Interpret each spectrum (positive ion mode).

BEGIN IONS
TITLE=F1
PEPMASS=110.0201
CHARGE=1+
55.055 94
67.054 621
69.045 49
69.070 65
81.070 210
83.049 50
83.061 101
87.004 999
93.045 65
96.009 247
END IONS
Likely magnesium adduct ion: MgC2H4N3O+. A better scan would help confirm this. Confidence 0.90. Observed at 3.5 min.

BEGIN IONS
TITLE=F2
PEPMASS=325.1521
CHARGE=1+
146.058 260 C7H9NNaO+
202.084 999 C10H13NNaO2+
203.088 57
325.151 201 precursor
END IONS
Ion formula probably C17H22N2NaO3+. A better scan would help confirm this. Confidence 0.86. Observed at 3.5 min.

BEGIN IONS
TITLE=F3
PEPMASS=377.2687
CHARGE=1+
57.052 27
66.033 28
81.019 29
81.070 47 C6H9+
95.085 48 C7H11+
97.065 34 C6H9O+
105.071 36 C8H9+
107.086 168 C8H11+
119.085 61 C9H11+
133.102 52 C10H13+
135.117 52 C10H15+
143.085 42 C11H11+
145.101 57 C11H13+
147.116 40 C11H15+
159.117 61 C12H15+
161.133 54 C12H17+
199.148 38 C15H19+
285.220 40 C20H29O+ loss of C3H8O3
311.236 84 C22H31O+ loss of CH6O3
323.236 75 C23H31O+ loss of 3 H2O
377.270 999 precursor
END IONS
Ion C23H37O4+, likely [M+H]+ of C23H36O4; structure open. Likely class: Steroids and steroid derivatives. Confidence 0.77. Observed at 3.5 min.
Structure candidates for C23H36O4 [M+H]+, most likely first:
  0.13 CC12CCC(=O)C=C1C(CO)CC1C2CCC2(C)C1CCC2(O)CCCO
  0.05 CCC1C=C2CCC3C(C(O)CC4(C)C3CCC4(O)C(=O)CO)C2(C)CC1
  0.04 CC12CCC(O)CC1CCC1C2CCC2(C)C(C3COC(=O)C3)CCC12O
  0.78 something else

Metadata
Source: Rattus
Mass spectrometer: Q Exactive
Preparation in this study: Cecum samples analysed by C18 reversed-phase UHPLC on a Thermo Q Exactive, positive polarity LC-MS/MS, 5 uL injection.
Material: cecum
Method: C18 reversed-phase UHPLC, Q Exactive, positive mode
Data set: SEED - Rat Cecum
Keywords: SEED, CMI, rat, cecum
